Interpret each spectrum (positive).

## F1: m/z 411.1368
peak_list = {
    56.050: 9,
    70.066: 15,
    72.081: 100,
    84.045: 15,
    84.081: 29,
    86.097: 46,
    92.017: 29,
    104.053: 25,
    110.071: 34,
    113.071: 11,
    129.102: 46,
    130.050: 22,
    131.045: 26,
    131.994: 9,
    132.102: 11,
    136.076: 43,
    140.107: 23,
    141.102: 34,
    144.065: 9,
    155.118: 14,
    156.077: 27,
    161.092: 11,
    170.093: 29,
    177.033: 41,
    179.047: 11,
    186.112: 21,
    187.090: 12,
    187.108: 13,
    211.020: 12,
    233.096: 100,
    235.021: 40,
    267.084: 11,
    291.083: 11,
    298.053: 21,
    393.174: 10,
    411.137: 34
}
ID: Low-mass fragments fit 170.093 C7H12N3O2+, 161.092 C6H13N2O3+, 156.077 C6H10N3O2+, 155.118 C8H15N2O+, 144.065 C6H10NO3+, 140.107 C8H14NO+, 136.076 C8H10NO+, 132.102 C6H14NO2+, 130.050 C5H8NO3+, 129.102 C6H13N2O+, 113.071 C5H9N2O+, 110.071 C5H8N3+, 86.097 C5H12N+, 84.081 C5H10N+, 84.045 C4H6NO+, 72.081 C4H10N+, 70.066 C4H8N+, 56.050 C3H6N+. Ranked ion formulas (unconfirmed): C22H23N2O4S+ (86% of fragment height). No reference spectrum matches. Retention time: 0.4 min.

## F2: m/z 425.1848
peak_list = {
    56.050: (6, "C3H6N+"),
    56.984: 6,
    57.081: 6,
    61.011: (6, "C2H5S+"),
    70.065: (28, "C4H8N+"),
    72.081: (7, "C4H10N+"),
    84.045: (26, "C4H6NO+"),
    84.081: (11, "C5H10N+"),
    86.097: (11, "C5H12N+"),
    101.071: (10, "C4H9N2O+"),
    104.053: (29, "C4H10NS+"),
    110.071: (24, "C5H8N3+"),
    120.081: (54, "C8H10N+"),
    121.085: 8,
    129.102: (13, "C6H13N2O+"),
    130.050: (58, "C5H8NO3+"),
    132.081: (8, "C9H10N+"),
    147.001: 6,
    147.077: (100, "C5H11N2O3+"),
    169.133: (7, "C9H17N2O+"),
    198.168: 7,
    206.101: (27, "C12H16NS+"),
    251.122: (31, "C13H19N2OS+ (C6H10N2O4 lost)"),
    294.145: (26, "C14H20N3O4+ (C5H9NOS lost)"),
    333.173: 7
}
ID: [M+H]+ of C19H28N4O5S; probably Met-Phe-Gln, CSCCC(N)C(=O)NC(Cc1ccccc1)C(=O)NC(CCC(N)=O)C(=O)O or a near isomer. Class: Polypeptides. Retention time: 1.4 min.
Ranked candidates for C19H28N4O5S [M+H]+: 73% Met-Phe-Gln, CSCCC(N)C(=O)NC(Cc1ccccc1)C(=O)NC(CCC(N)=O)C(=O)O; 27% other

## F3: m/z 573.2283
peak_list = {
    54.985: 5,
    63.973: 6,
    70.065: (31, "C4H8N+"),
    80.043: 6,
    86.097: (30, "C5H12N+"),
    88.924: 6,
    129.102: (9, "C6H13N2O+"),
    156.048: 8,
    209.090: (7, "C8H14N2NaO3+"),
    217.766: 7,
    298.753: 7,
    309.118: 10,
    339.128: (30, "C12H20N4NaO6+"),
    410.165: (89, "C15H25N5NaO7+ (C9H9NO2 lost)"),
    573.227: (100, "precursor")
}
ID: C24H34N6NaO9+; most likely C24H34N6O9 as [M+Na]+. No structure assigned. Another ion of the same compound would help confirm this. Retention time: 0.7 min.

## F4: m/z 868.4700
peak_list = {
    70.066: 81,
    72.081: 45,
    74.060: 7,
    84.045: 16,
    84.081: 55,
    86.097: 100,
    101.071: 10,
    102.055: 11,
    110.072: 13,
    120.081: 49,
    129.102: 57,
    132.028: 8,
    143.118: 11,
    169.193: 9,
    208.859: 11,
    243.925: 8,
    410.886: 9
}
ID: Low-mass fragments fit 129.102 C6H13N2O+, 120.081 C8H10N+, 102.055 C4H8NO2+, 101.071 C4H9N2O+, 86.097 C5H12N+, 84.081 C5H10N+, 84.045 C4H6NO+, 74.060 C3H8NO+, 72.081 C4H10N+, 70.066 C4H8N+. No confident formula. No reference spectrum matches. Retention time: 4.4 min.

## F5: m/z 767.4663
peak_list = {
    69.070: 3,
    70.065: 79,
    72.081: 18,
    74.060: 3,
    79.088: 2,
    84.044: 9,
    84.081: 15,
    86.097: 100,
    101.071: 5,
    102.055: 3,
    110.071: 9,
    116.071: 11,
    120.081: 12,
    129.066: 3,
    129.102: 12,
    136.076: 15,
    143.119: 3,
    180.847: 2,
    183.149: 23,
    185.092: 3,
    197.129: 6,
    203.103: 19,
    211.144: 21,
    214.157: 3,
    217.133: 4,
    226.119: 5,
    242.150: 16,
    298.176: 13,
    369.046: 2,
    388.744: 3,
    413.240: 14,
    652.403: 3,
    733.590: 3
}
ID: Low-mass fragments fit 136.076 C8H10NO+, 129.102 C6H13N2O+, 120.081 C8H10N+, 116.071 C5H10NO2+, 110.071 C5H8N3+, 86.097 C5H12N+, 84.081 C5H10N+, 84.044 C4H6NO+, 72.081 C4H10N+, 70.065 C4H8N+. No confident formula. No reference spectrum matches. Retention time: 3.5 min.

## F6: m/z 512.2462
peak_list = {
    55.055: (13, "C4H7+"),
    60.045: (5, "C2H6NO+"),
    70.066: (100, "C4H8N+"),
    72.081: (91, "C4H10N+"),
    74.060: (6, "C3H8NO+"),
    83.060: (7, "C4H7N2+"),
    84.044: (29, "C4H6NO+"),
    84.081: (33, "C5H10N+"),
    86.097: (37, "C5H12N+"),
    101.071: (16, "C4H9N2O+"),
    102.055: (6, "C4H8NO2+"),
    110.072: (16, "C5H8N3+"),
    120.081: (6, "C8H10N+"),
    128.082: (14, "C5H10N3O+"),
    129.066: (15, "C5H9N2O2+"),
    129.102: (31, "C6H13N2O+"),
    136.076: (17, "C8H10NO+"),
    141.102: (7, "C7H13N2O+"),
    146.093: (7, "C5H12N3O2+"),
    183.150: (14, "C10H19N2O+"),
    198.053: (14, "C10H9NNaO2+"),
    211.120: 5,
    211.144: (6, "C11H19N2O2+"),
    239.114: (18, "C10H15N4O3+"),
    240.099: (8, "C10H14N3O4+"),
    257.123: (6, "C8H18N4NaO4+"),
    285.122: (14, "C14H18N2NaO3+"),
    300.191: (5, "C14H26N3O4+"),
    326.148: 5,
    327.131: 7,
    338.184: 6,
    366.176: 5,
    384.189: 14,
    467.228: (16, "C23H32N4NaO5+ (CH3NO lost)"),
    495.232: 5,
    512.248: (64, "precursor")
}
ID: C24H35N5NaO6+; most likely C24H35N5O6 as [M+Na]+. No structure assigned. Another ion of the same compound would help confirm this. Retention time: 2.1 min.

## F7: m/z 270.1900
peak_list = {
    70.066: (97, "C4H8N+"),
    71.931: 5,
    72.081: (33, "C4H10N+ (C8H14N4O2 lost)"),
    73.885: 6,
    75.026: 5,
    84.081: (23, "C5H10N+ (C7H14N4O2 lost)"),
    86.097: (57, "C5H12N+ (C7H12N4O2 lost)"),
    110.072: (19, "C5H8N3+ (C7H16N2O2 lost)"),
    112.087: (54, "C5H10N3+ (C7H14N2O2 lost)"),
    113.071: (6, "C5H9N2O+ (C7H15N3O lost)"),
    115.086: (7, "C5H11N2O+ (C7H13N3O lost)"),
    115.988: 6,
    120.081: (13, "C8H10N+ (C4H14N4O2 lost)"),
    140.082: (11, "C6H10N3O+ (C6H14N2O lost)"),
    143.118: (11, "C7H15N2O+ (C5H9N3O lost)"),
    156.076: (9, "C6H10N3O2+ (C6H14N2 lost)"),
    157.108: (94, "C6H13N4O+ (C6H11NO lost)"),
    183.149: (36, "C10H19N2O+ (C2H5N3O lost)"),
    202.771: 6,
    206.821: 6,
    211.145: (7, "C11H19N2O2+ (CH5N3 lost)"),
    213.886: 5,
    225.172: (27, "C11H21N4O+ (CH3NO lost)"),
    240.776: 6,
    242.198: (100, "C11H24N5O+ (CO lost)"),
    242.220: 8,
    253.167: (11, "C12H21N4O2+ (NH3 lost)"),
    270.193: (39, "precursor")
}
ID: Ion formula probably C12H24N5O2+. Retention time: 1.5 min.

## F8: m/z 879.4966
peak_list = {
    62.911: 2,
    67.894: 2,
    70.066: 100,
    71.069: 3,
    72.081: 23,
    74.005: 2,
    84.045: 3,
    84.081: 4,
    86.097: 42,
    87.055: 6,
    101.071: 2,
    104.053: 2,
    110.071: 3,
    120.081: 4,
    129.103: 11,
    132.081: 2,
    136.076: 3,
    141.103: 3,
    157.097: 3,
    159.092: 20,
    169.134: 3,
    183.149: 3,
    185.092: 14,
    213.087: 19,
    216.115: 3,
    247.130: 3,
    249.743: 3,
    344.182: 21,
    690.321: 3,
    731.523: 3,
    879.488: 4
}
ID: Low-mass fragments fit 159.092 C10H11N2+, 129.103 C6H13N2O+, 87.055 C3H7N2O+, 86.097 C5H12N+, 72.081 C4H10N+, 70.066 C4H8N+. No confident formula. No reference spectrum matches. Retention time: 3.3 min.

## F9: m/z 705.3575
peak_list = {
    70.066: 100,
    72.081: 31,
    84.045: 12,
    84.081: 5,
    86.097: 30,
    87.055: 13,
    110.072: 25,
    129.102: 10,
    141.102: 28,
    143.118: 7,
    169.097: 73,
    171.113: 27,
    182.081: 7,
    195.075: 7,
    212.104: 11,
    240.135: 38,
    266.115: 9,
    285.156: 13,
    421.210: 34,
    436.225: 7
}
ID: Low-mass fragments fit 171.113 C8H15N2O2+, 169.097 C8H13N2O2+, 143.118 C7H15N2O+, 141.102 C7H13N2O+, 110.072 C5H8N3+, 87.055 C3H7N2O+, 86.097 C5H12N+, 84.081 C5H10N+, 84.045 C4H6NO+, 72.081 C4H10N+, 70.066 C4H8N+. No confident formula. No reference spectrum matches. Retention time: 2.2 min.

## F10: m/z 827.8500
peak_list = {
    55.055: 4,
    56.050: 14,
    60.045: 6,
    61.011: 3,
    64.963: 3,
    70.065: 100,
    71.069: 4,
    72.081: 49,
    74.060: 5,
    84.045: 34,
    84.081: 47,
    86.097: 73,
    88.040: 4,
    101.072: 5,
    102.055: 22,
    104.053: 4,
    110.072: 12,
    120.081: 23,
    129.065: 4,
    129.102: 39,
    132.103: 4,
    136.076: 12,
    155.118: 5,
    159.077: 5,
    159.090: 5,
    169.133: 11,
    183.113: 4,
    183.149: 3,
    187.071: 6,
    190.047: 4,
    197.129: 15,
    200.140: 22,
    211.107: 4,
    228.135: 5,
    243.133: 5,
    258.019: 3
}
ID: Low-mass fragments fit 155.118 C8H15N2O+, 136.076 C8H10NO+, 120.081 C8H10N+, 102.055 C4H8NO2+, 86.097 C5H12N+, 84.081 C5H10N+, 84.045 C4H6NO+, 74.060 C3H8NO+, 72.081 C4H10N+, 70.065 C4H8N+, 60.045 C2H6NO+, 56.050 C3H6N+. No confident formula. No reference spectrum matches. Retention time: 4.0 min.

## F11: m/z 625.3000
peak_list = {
    56.050: 3,
    60.045: (6, "C2H6NO+"),
    70.066: (100, "C4H8N+"),
    72.081: (19, "C4H10N+"),
    74.060: 4,
    84.045: (10, "C4H6NO+"),
    84.081: (14, "C5H10N+"),
    86.097: (47, "C5H12N+"),
    87.055: (5, "C3H7N2O+"),
    101.071: (5, "C4H9N2O+"),
    102.055: 4,
    110.071: (12, "C5H8N3+"),
    116.071: 3,
    120.081: (58, "C8H10N+"),
    129.102: (17, "C6H13N2O+"),
    131.082: (6, "C5H11N2O2+"),
    136.076: (4, "C8H10NO+"),
    157.097: (14, "C7H13N2O2+"),
    159.077: 3,
    165.102: (15, "C9H13N2O+"),
    166.086: (7, "C9H12NO2+"),
    169.098: 4,
    185.092: (27, "C8H13N2O3+"),
    253.118: (11, "C12H17N2O4+"),
    259.107: 3,
    276.134: (9, "C14H18N3O3+"),
    350.172: (46, "C17H24N3O5+"),
    351.175: 4
}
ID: Tentatively NC(=O)CCC(NC(=O)C(N)Cc1ccccc1)C(=O)N1CCCC1C(=O)NC(CO)C(=O)NC(Cc1ccccc1)C(=O)O or a related isomer (C31H40N6O8, [M+H]+). Class: Carboxylic acids and derivatives. Retention time: 3.0 min.
Ranked candidates for C31H40N6O8 [M+H]+: 59% NC(=O)CCC(NC(=O)C(N)Cc1ccccc1)C(=O)N1CCCC1C(=O)NC(CO)C(=O)NC(Cc1ccccc1)C(=O)O; 41% other

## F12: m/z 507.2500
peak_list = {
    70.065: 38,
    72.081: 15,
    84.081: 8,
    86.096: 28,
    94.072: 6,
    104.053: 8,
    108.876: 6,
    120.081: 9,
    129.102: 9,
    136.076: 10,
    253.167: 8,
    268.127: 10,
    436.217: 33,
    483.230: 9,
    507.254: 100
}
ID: Low-mass fragments fit 136.076 C8H10NO+, 120.081 C8H10N+, 86.096 C5H12N+, 84.081 C5H10N+, 72.081 C4H10N+, 70.065 C4H8N+. No confident formula. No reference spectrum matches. Retention time: 0.7 min.

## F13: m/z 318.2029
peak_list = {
    50.027: 4,
    55.921: 4,
    56.050: (5, "C3H6N+"),
    60.045: (6, "C2H6NO+"),
    70.066: (25, "C4H8N+"),
    72.081: (39, "C4H10N+"),
    84.081: (22, "C5H10N+"),
    86.097: (42, "C5H12N+"),
    87.056: (6, "C3H7N2O+"),
    102.092: (7, "C5H12NO+"),
    110.072: (7, "C5H8N3+"),
    114.092: (7, "C6H12NO+"),
    120.081: (11, "C8H10N+ (C6H18N2O5 lost)"),
    129.102: (23, "C6H13N2O+ (C8H15NO4 lost)"),
    137.985: 4,
    146.060: (19, "C9H8NO+ (C5H20N2O4 lost)"),
    159.113: (100, "C7H15N2O2+ (C7H13NO3 lost)"),
    187.108: (25, "C8H15N2O3+ (C6H13NO2 lost)"),
    246.086: 5
}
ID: Tentatively Ser-Val-Leu, CC(C)CC(NC(=O)C(NC(=O)C(N)CO)C(C)C)C(=O)O or a related isomer (C14H27N3O5, [M+H]+). Class: Carboxylic acids and derivatives. Retention time: 1.8 min.
Ranked candidates for C14H27N3O5 [M+H]+: 20% Ser-Val-Ile, CCC(C)C(NC(=O)C(NC(=O)C(N)CO)C(C)C)C(=O)O; 15% Ser-Val-Leu, CC(C)CC(NC(=O)C(NC(=O)C(N)CO)C(C)C)C(=O)O; 7% Ser-Leu-Val, CC(C)CC(NC(=O)C(N)CO)C(=O)NC(C(=O)O)C(C)C; 58% other

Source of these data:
Sample origin: Mus musculus
Instrument: Q Exactive
Preparation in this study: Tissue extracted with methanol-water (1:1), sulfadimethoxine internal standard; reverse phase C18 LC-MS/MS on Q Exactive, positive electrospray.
Extract: methanol-water (1:1)
Material: stomach
Method: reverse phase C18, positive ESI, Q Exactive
Dataset: ABX 3D Mouse Plates 1-16
Tags: 3DMouse
MassIVE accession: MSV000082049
